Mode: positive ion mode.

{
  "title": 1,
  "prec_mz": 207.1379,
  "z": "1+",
  "ms2": [[57.071,0.19,"C4H9+"],[81.070,0.13,"C6H9+"],[93.070,0.23,"C7H9+"],[95.086,0.15,"C7H11+"],[107.086,0.16,"C8H11+"],[109.102,0.11,"C8H13+"],[121.102,0.13,"C9H13+"],[123.081,0.12,"C8H11O+"],[133.101,0.14,"C10H13+"],[149.060,0.13,"C9H9O2+"],[151.112,0.15,"C10H15O+"],[174.985,0.11],[184.969,0.30],[207.138,1.00,"precursor"]]
}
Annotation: Composition C13H19O2+; not identified further. It comes off at 348 s.

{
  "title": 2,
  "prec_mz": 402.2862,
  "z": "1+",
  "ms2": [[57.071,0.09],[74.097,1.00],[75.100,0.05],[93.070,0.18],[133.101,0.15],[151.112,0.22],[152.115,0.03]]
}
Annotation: By mass alone: 133.101 C10H13+, 93.070 C7H9+, 74.097 C4H12N+, 57.071 C4H9+. It comes off at 349 s.

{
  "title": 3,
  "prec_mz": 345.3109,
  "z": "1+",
  "ms2": [[57.071,0.09,"C4H9+"],[71.050,0.04],[74.097,1.00,"C4H12N+"],[75.100,0.06],[81.070,0.06,"C6H9+"],[83.050,0.05,"C5H7O+"],[95.086,0.05,"C7H11+"],[97.065,0.04],[109.102,0.04],[120.056,0.10],[137.059,0.04],[218.134,0.17],[301.180,0.04],[303.315,0.04]]
}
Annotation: Best ion formula, uncertain: C19H41N2O3+. This ion alone may not settle the call. It comes off at 348 s.

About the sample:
Source given for the study: environmental samples
Instrument: Q Exactive HF
Preparation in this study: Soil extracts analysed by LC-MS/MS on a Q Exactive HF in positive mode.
Material: forest soil
Setting: forest
Method: positive mode LC-MS/MS, Q Exactive HF
Dataset: Tuebingen Forest Soil Meta-Metabolome
